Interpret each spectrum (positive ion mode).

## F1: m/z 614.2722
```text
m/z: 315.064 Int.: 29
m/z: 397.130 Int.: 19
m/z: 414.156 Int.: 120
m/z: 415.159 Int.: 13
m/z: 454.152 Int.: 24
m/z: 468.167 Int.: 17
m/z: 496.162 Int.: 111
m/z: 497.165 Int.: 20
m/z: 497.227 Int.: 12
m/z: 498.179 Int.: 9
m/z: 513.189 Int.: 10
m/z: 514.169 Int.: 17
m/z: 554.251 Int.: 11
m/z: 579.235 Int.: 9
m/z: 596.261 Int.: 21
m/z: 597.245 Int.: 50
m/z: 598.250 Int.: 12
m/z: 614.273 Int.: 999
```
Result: Mass differences fit NH3 to 597.245, H2O to 596.261. RT 84 s.

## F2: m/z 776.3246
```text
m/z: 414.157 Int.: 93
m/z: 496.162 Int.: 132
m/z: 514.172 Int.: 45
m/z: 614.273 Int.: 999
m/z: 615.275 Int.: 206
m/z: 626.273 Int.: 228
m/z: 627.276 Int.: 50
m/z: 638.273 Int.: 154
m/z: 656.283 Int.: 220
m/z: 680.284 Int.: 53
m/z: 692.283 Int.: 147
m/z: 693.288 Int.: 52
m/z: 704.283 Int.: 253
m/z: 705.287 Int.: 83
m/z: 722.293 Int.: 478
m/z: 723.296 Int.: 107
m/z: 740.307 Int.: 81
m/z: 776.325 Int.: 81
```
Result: Mass differences fit 3 H2O to 722.293, C6H10O5 to 614.273. RT 85 s.

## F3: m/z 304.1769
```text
m/z: 129.102 Int.: 38 "C6H13N2O+ (C9H9N3O lost)"
m/z: 130.106 Int.: 20
m/z: 142.086 Int.: 44 "C7H12NO2+ (C8H10N4 lost)"
m/z: 158.118 Int.: 62 "C8H16NO2+ (C7H6N4 lost)"
m/z: 184.097 Int.: 26
m/z: 187.144 Int.: 24 "C9H19N2O2+ (C6H3N3 lost)"
m/z: 212.092 Int.: 41
m/z: 217.134 Int.: 47 "C13H17N2O+ (C2H5N3O lost)"
m/z: 244.145 Int.: 51 "C14H18N3O+ (CH4N2O lost)"
m/z: 245.129 Int.: 481 "C14H17N2O2+ (CH5N3 lost)"
m/z: 246.132 Int.: 41
m/z: 262.128 Int.: 20
m/z: 262.155 Int.: 17
m/z: 286.130 Int.: 21
m/z: 286.165 Int.: 22 "C15H20N5O+ (H2O lost)"
m/z: 287.151 Int.: 160 "C15H19N4O2+ (NH3 lost)"
m/z: 288.154 Int.: 16
m/z: 304.177 Int.: 999 "C15H22N5O2+ (precursor)"
```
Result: Tentatively N=C(N)NCCCC1NC(=O)C(Cc2ccccc2)NC1=O or a related isomer (C15H21N5O2, [M+H]+). Class: Carboxylic acids and derivatives. Confidence 0.62. RT 85 s.
Possible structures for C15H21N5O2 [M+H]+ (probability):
  N=C(N)NCCCC1NC(=O)C(Cc2ccccc2)NC1=O 0.62
  something else 0.38

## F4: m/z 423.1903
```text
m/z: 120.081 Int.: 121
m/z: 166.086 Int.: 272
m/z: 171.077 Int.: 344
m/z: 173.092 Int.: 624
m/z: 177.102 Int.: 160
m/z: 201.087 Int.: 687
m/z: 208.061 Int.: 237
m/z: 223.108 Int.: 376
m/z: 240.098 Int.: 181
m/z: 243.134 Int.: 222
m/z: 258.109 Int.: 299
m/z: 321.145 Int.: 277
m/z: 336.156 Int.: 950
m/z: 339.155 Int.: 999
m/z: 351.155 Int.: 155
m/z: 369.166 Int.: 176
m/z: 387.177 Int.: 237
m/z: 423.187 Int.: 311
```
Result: Small ions: 173.092 C7H13N2O3+, 171.077 C7H11N2O3+, 120.081 C8H10N+. RT 88 s.

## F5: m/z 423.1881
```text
m/z: 120.081 Int.: 120 "C8H10N+"
m/z: 166.086 Int.: 212 "C9H12NO2+"
m/z: 171.077 Int.: 342 "C7H11N2O3+"
m/z: 173.092 Int.: 699 "C7H13N2O3+"
m/z: 177.102 Int.: 142 "C10H13N2O+"
m/z: 201.087 Int.: 716 "C8H13N2O4+"
m/z: 208.061 Int.: 130 "C10H10NO4+"
m/z: 223.108 Int.: 357 "C11H15N2O3+"
m/z: 240.098 Int.: 168 "C10H14N3O4+ (C9H13NO3 lost)"
m/z: 243.134 Int.: 120 "C11H19N2O4+ (C8H8N2O3 lost)"
m/z: 258.109 Int.: 276 "C10H16N3O5+ (C9H11NO2 lost)"
m/z: 321.145 Int.: 176 "C16H21N2O5+ (C3H6N2O2 lost)"
m/z: 336.156 Int.: 999 "C16H22N3O5+ (C3H5NO2 lost)"
m/z: 337.159 Int.: 118
m/z: 339.155 Int.: 682 "C16H23N2O6+ (C3H4N2O lost)"
m/z: 369.166 Int.: 136 "C17H25N2O7+ (C2H2N2 lost)"
m/z: 387.177 Int.: 144
m/z: 423.188 Int.: 355 "C19H27N4O7+ (precursor)"
```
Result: Ion C19H27N4O7+, likely [M+H]+ of C19H26N4O7; structure open. Confidence 0.78. RT 89 s.
Possible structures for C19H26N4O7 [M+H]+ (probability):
  NC(CO)C(=O)N1CC(O)CC1C(=O)NCC(=O)NC(Cc1ccccc1)C(=O)O (in silico) 0.10
  something else 0.90

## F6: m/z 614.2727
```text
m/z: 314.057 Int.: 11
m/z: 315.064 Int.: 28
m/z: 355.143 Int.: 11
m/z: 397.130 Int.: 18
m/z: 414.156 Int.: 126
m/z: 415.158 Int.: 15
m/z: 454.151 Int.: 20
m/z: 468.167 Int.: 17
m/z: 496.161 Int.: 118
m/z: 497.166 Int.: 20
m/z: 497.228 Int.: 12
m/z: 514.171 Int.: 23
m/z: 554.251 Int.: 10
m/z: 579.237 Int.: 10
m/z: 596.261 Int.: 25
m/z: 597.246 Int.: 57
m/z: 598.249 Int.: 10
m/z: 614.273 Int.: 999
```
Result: Mass differences fit NH3 to 597.246, H2O to 596.261. RT 90 s.

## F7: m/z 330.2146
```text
m/z: 106.050 Int.: 88 "C3H8NO3+"
m/z: 112.087 Int.: 39
m/z: 116.071 Int.: 34
m/z: 132.102 Int.: 75 "C6H14NO2+ (C8H14N4O2 lost)"
m/z: 157.097 Int.: 41 "C7H13N2O2+ (C7H15N3O2 lost)"
m/z: 169.134 Int.: 31
m/z: 182.093 Int.: 49 "C8H12N3O2+ (C6H16N2O2 lost)"
m/z: 183.149 Int.: 29
m/z: 197.129 Int.: 112 "C10H17N2O2+ (C4H11N3O2 lost)"
m/z: 199.119 Int.: 88 "C8H15N4O2+ (C6H13NO2 lost)"
m/z: 217.130 Int.: 999 "C8H17N4O3+ (C6H11NO lost)"
m/z: 218.134 Int.: 44
m/z: 271.165 Int.: 36
m/z: 294.098 Int.: 49
m/z: 295.129 Int.: 44
m/z: 312.108 Int.: 88
m/z: 312.158 Int.: 43
m/z: 330.214 Int.: 609 "C14H28N5O4+ (precursor)"
```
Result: Ion C14H28N5O4+, likely [M+H]+ of C14H27N5O4; structure open. This scan alone may not settle the call. Confidence 0.83. RT 91 s.

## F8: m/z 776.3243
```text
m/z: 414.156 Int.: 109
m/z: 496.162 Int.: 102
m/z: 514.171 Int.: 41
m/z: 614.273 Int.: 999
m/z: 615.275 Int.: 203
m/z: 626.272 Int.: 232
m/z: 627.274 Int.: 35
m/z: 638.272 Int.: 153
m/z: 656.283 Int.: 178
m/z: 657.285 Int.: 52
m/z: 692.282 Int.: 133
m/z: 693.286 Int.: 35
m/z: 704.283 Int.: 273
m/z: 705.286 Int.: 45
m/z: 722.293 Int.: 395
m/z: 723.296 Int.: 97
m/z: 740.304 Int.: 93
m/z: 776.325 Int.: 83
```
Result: Mass differences fit 3 H2O to 722.293, C6H10O5 to 614.273. RT 91 s.

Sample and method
Sample origin: Actinobacteria bacterium OK006
Mass spectrometer: Q Exactive
Run details: material: culture supernatant; strain: Actinobacteria bacterium OK006; extract: methanol-water (1:1); method: C18 reverse phase, positive mode, Q Exactive; medium: R2A
Title: Populus trees 153 microbial isolates
